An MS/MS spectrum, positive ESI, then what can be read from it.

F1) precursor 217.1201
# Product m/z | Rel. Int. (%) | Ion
80.948 | 100 | 
81.045 | 15 | C4H5N2+
82.945 | 28 | 
83.061 | 9 | C4H7N2+
90.977 | 41 | 
95.060 | 14 | C5H7N2+
97.076 | 10 | C5H9N2+
107.061 | 10 | C6H7N2+
109.076 | 9 | C6H9N2+
110.072 | 23 | C5H8N3+
112.087 | 7 | C5H10N3+
120.056 | 9 | C6H6N3+ (C4H7N3 lost)
122.071 | 12 | C6H8N3+ (C4H5N3 lost)
134.072 | 36 | C7H8N3+ (C3H5N3 lost)
134.982 | 7 | 
135.067 | 24 | C6H7N4+ (C4H6N2 lost)
135.927 | 8 | 
136.087 | 19 | C7H10N3+ (C3H3N3 lost)
137.083 | 22 | C6H9N4+ (C4H4N2 lost)
149.083 | 19 | C7H9N4+ (C3H4N2 lost)
151.098 | 7 | C7H11N4+ (C3H2N2 lost)
153.937 | 7 | 
157.944 | 8 | 
159.067 | 9 | C8H7N4+ (C2H6N2 lost)
160.074 | 15 | C8H8N4+•
161.082 | 24 | C8H9N4+ (C2H4N2 lost)
175.099 | 34 | C9H11N4+ (CH2N2 lost)
176.093 | 28 | C8H10N5+ (C2H3N lost)
177.102 | 8 | 
177.114 | 13 | 
178.110 | 31 | C8H12N5+ (C2HN lost)
183.875 | 6 | 
194.018 | 7 | 
200.094 | 35 | C10H10N5+ (NH3 lost)
202.109 | 13 | 
217.120 | 46 | precursor
Annotation?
Tentative composition C10H13N6+. This spectrum alone may not be enough to confirm it. tR 445 s.
Candidates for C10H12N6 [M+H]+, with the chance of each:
18% Cc1cc(-c2cc(C)nc(N)n2)nc(N)n1
82% none of these

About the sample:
MS platform: Q Exactive
Study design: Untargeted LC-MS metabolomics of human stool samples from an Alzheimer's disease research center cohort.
Run details: run type: blank
Title: U19 Stanford ADRC Samples
